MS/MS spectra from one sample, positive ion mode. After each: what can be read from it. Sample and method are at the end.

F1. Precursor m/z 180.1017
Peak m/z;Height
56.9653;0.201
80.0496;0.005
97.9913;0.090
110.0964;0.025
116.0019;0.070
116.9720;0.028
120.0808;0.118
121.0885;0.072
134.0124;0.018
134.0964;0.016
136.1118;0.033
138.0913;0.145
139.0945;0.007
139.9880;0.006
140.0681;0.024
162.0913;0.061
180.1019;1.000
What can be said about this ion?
Composition C10H14NO2+; not identified further. Confidence 0.99. Retention time: 219 s.
Peak assignments: 110.0964 C7H12N+ (C3H2O2 lost) | 120.0808 C8H10N+ (C2H4O2 lost) | 121.0885 C8H11N+• | 134.0964 C9H12N+ (CH2O2 lost) | 136.1118 C9H14N+ (CO2 lost) | 138.0913 C8H12NO+ (C2H2O lost) | 162.0913 C10H12NO+ (H2O lost) | 180.1019 precursor

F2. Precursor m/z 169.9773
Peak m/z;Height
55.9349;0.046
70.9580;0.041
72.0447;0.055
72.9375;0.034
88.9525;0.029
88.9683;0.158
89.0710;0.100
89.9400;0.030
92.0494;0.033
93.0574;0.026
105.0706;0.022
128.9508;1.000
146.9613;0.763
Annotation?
Likely inorganic or metal-containing ion. Confidence 0.80. Retention time: 213 s.

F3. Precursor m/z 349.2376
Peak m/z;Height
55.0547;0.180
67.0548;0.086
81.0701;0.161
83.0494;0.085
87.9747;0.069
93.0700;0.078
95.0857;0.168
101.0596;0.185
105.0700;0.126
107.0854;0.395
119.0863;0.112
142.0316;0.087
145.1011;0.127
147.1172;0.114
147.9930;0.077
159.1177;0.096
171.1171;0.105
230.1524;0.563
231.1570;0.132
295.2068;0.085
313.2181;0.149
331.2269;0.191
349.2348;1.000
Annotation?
Precursor loses H2O to 331.2269, 3 H2O to 295.2068. By mass alone: 171.1171 C13H15+, 147.1172 C11H15+, 145.1011 C11H13+, 107.0854 C8H11+, 105.0700 C8H9+, 101.0596 C5H9O2+, 95.0857 C7H11+, 93.0700 C7H9+, 83.0494 C5H7O+, 81.0701 C6H9+, 67.0548 C5H7+, 55.0547 C4H7+. No formula scored well. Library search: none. Retention time: 210 s.

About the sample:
Organism: Rattus
Mass spectrometer: Q Exactive
Preparation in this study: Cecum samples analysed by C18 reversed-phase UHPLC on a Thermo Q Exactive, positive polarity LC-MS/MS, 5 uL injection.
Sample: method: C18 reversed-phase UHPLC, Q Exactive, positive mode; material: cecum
Study: SEED - Rat Cecum
